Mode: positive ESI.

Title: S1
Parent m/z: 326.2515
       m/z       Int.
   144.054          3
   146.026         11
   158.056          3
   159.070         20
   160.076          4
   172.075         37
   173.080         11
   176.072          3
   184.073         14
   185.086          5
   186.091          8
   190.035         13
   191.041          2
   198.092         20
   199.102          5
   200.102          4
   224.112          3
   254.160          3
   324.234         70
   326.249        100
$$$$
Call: Ion C22H32NO+, likely [M+H]+ of C22H31NO; structure open. Retention time: 5.3 min.

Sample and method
Source: Pseudomonas aeruginosa
Mass spectrometer: microTOF LC
Preparation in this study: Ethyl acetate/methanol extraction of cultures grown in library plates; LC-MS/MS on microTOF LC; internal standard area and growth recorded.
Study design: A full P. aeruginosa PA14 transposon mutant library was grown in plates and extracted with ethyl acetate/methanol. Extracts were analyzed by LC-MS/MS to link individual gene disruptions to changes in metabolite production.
Strain: PA14
Extract: ethyl acetate/methanol
Genotype: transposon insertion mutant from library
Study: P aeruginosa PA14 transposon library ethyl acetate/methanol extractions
